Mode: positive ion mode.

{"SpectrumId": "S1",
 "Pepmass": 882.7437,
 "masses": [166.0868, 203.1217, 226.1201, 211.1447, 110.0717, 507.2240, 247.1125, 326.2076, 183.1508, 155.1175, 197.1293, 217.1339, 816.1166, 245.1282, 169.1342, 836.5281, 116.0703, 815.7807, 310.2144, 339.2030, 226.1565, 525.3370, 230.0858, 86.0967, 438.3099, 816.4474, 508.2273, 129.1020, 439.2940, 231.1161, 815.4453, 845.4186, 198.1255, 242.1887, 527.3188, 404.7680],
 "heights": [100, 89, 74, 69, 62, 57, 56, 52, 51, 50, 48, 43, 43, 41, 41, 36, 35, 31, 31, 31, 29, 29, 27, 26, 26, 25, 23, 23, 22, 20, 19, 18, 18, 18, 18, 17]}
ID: Low-mass fragments fit 169.1342 C9H17N2O+, 166.0868 C9H12NO2+, 116.0703 C5H10NO2+, 86.0967 C5H12N+. Possible markers: 86.0967 (leucine or isoleucine immonium). tR 4.7 min.

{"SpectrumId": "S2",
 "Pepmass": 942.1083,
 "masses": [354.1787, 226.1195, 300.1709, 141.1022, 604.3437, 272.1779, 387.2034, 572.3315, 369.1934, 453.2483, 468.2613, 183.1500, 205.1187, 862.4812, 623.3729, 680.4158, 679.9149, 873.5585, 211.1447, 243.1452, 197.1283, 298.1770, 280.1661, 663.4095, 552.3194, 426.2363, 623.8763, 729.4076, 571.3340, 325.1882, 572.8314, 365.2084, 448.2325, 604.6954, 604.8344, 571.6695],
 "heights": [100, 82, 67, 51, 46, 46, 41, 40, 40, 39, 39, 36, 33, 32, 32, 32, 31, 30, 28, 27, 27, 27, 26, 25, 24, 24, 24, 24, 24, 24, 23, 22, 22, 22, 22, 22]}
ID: Low-mass fragments fit 141.1022 C7H13N2O+. tR 4.6 min.

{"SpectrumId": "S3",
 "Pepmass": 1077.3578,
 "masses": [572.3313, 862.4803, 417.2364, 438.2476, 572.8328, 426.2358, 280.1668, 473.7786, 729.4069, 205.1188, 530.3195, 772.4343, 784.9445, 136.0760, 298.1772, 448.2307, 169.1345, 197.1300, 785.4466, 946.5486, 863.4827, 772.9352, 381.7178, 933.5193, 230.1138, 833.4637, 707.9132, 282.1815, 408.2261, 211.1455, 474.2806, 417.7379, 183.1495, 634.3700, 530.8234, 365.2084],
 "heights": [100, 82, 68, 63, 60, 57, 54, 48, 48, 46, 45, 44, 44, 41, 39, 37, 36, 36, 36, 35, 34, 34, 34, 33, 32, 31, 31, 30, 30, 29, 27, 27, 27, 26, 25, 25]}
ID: Low-mass fragments fit 169.1345 C9H17N2O+, 136.0760 C8H10NO+. Possible markers: 136.0760 (tyrosine immonium). tR 4.5 min.

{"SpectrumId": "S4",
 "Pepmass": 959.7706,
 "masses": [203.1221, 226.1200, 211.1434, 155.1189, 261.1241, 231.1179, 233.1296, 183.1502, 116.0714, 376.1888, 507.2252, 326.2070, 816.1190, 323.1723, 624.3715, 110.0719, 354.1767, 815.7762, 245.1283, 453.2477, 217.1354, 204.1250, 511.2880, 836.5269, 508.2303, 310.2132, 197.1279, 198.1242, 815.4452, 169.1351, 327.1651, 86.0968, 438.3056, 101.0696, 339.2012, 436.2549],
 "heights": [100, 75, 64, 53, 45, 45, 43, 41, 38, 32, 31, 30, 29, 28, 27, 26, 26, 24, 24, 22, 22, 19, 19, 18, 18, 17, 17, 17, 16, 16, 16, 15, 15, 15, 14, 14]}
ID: Low-mass fragments fit 116.0714 C5H10NO2+, 86.0968 C5H12N+. tR 4.7 min.

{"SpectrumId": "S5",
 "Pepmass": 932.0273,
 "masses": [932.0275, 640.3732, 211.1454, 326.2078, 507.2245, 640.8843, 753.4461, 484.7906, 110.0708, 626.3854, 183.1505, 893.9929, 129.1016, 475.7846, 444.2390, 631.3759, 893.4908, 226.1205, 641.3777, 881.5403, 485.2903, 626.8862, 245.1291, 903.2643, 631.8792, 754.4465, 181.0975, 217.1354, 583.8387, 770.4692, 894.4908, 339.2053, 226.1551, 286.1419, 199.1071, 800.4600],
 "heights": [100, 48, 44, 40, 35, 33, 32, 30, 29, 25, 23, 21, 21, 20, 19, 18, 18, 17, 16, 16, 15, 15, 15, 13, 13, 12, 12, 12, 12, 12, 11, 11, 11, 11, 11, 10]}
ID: Low-mass fragments fit 110.0708 C5H8N3+. Possible markers: 110.0708 (histidine immonium). tR 4.6 min.

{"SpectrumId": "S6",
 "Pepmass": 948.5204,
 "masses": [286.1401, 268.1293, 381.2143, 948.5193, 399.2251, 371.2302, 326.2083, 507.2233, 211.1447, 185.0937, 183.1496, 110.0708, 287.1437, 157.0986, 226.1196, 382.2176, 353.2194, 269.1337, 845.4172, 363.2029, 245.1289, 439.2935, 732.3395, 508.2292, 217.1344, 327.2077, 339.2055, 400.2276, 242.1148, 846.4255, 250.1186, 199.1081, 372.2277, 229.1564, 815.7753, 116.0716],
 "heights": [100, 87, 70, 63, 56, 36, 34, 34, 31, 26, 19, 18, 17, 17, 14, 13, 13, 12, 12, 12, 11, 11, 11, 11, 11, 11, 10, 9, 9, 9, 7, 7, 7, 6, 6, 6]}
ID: Low-mass fragments fit 110.0708 C5H8N3+. Possible markers: 110.0708 (histidine immonium). tR 4.8 min.

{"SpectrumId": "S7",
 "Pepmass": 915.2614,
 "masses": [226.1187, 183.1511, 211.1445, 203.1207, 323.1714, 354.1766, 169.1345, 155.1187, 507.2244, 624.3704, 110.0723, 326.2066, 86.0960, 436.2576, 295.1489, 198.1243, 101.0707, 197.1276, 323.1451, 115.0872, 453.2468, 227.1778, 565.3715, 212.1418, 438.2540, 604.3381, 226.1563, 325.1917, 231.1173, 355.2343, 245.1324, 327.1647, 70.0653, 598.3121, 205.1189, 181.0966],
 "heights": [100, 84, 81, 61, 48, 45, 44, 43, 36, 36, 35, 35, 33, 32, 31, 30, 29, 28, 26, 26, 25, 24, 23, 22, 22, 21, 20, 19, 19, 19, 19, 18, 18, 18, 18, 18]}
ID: Low-mass fragments fit 155.1187 C8H15N2O+, 115.0872 C5H11N2O+, 101.0707 C4H9N2O+, 86.0960 C5H12N+, 70.0653 C4H8N+. Possible markers: 86.0960 (leucine or isoleucine immonium), 70.0653 (proline immonium). tR 4.8 min.

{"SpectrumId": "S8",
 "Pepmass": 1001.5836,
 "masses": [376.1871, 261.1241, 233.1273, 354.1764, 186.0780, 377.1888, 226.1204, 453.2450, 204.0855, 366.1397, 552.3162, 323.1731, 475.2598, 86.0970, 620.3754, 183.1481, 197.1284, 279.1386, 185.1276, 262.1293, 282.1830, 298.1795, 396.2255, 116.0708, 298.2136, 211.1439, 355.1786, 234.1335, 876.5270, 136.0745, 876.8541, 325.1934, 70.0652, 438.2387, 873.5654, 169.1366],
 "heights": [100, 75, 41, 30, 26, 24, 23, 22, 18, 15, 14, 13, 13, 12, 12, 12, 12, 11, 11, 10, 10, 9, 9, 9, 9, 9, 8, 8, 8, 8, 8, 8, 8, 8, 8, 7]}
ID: Low-mass fragments fit 116.0708 C5H10NO2+, 86.0970 C5H12N+, 70.0652 C4H8N+. tR 4.5 min.

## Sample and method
Organism or sample type: Homo sapiens
Acquired on: maXis
Study design: Human breast milk from mothers of late preterm infants was profiled by untargeted metabolomics.
Preparation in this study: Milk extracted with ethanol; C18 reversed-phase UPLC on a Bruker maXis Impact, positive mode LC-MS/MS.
Extract: ethanol
Material: breast milk
Clinical group: healthy
Method: C18 RP-UPLC, positive mode, Bruker maXis Impact
Keywords: SEED, untargeted metabolomics, human breast milk
